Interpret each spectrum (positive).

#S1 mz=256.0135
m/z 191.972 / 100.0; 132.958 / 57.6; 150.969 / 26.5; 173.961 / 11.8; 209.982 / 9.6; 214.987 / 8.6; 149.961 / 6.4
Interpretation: Likely inorganic or metal-containing ion. Eluted at 0.3 min.

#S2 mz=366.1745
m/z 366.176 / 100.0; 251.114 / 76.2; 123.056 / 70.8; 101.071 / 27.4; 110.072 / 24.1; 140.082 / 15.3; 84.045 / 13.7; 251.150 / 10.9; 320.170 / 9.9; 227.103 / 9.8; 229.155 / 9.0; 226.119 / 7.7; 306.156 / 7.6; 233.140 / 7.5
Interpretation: Neutral losses: CH2O2 to 320.170. Low-mass fragments fit 140.082 C6H10N3O+, 101.071 C4H9N2O+, 84.045 C4H6NO+. Often a marker: 84.045 (glutamate or glutamine fragment); isomers are possible. Eluted at 1.0 min.

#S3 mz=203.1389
m/z 86.097 / 100.0 (C5H12N+ loss of C4H7NO3); 132.102 / 33.2 (C6H14NO2+ loss of C3H5NO); 203.138 / 13.9 (C9H19N2O3+ precursor); 157.134 / 8.4 (C8H17N2O+ loss of CH2O2); 100.076 / 8.4 (C5H10NO+ loss of C4H9NO2); 84.081 / 7.1 (C5H10N+ loss of C4H9NO3); 129.102 / 7.0 (C6H13N2O+ loss of C3H6O2); 116.071 / 3.5
Interpretation: Tentatively Ala-Leu, CC(C)CC(NC(=O)C(C)N)C(=O)O or a related isomer (C9H18N2O3, [M+H]+). Likely class: Carboxylic acids and derivatives. Eluted at 1.1 min.
Structure candidates for C9H18N2O3 [M+H]+, most likely first: Ala-Leu, CC(C)CC(NC(=O)C(C)N)C(=O)O: 0.51; Ala-Ile, CCC(C)C(NC(=O)C(C)N)C(=O)O: 0.10; something else: 0.39

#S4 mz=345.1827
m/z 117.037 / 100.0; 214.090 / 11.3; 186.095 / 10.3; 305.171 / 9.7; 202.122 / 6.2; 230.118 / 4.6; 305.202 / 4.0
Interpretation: Candidate ion formulas, none certain: C16H29N2O4S+ (score 0.08, explains 65%). Eluted at 6.3 min.

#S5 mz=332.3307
m/z 332.331 / 100.0 (C23H42N+ precursor); 91.055 / 44.1 (C7H7+); 240.269 / 30.0 (C16H34N+ loss of C7H8); 305.365 / 6.1; 305.329 / 4.7; 134.986 / 1.8; 272.857 / 1.8
Interpretation: Tentatively Benzyl-dimethyl-tetradecylammonium, CCCCCCCCCCCCCC[N+](C)(C)Cc1ccccc1 or a related isomer (C23H42N, [M]+). Likely class: Benzene and substituted derivatives. Eluted at 7.6 min.
Structure candidates, most likely first: Benzyl-dimethyl-tetradecylammonium, CCCCCCCCCCCCCC[N+](C)(C)Cc1ccccc1 as [M]+: 0.55; Piptamine(antibiotic), CCCCCCCCCCCCCCCN(C)Cc1ccccc1 as [M+H]+: 0.06; N-benzyl-14-methylpentadecan-1-amine, CC(C)CCCCCCCCCCCCCNCc1ccccc1 as [M+H]+: 0.04; something else: 0.35

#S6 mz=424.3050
m/z 371.258 / 100.0 (C24H35O3+ loss of 2 H2O + NH3); 353.247 / 33.8 (C24H33O2+ loss of H9NO3); 335.238 / 11.3 (C24H31O+ loss of H11NO4); 424.306 / 8.0 (C24H42NO5+ precursor); 305.675 / 6.4
Interpretation: [M+NH4]+ of C24H38O5; best candidate, uncertain: 7-Ketodeoxycholic acid, CC(CCC(=O)O)C1CCC2C3C(=O)CC4CC(O)CCC4(C)C3CC(O)C12C. Likely class: Steroids and steroid derivatives. Eluted at 9.8 min.
Structure candidates for C24H38O5 [M+NH4]+, most likely first: 7-Ketodeoxycholic acid, CC(CCC(=O)O)C1CCC2C3C(=O)CC4CC(O)CCC4(C)C3CC(O)C12C: 0.55; CC(CCC(=O)O)C1CCC2C3C(O)CC4CC(O)CCC4(C)C3C(=O)CC12C: 0.04; something else: 0.41

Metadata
Source: Mus musculus
Acquired on: Q Exactive
Preparation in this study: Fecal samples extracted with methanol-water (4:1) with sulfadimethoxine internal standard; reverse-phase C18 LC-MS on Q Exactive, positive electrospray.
Health: healthy
Extract: methanol-water (4:1)
Treatment: iron-deficient diet
Time: day 68
Method: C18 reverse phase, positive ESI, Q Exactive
Material: feces
Study: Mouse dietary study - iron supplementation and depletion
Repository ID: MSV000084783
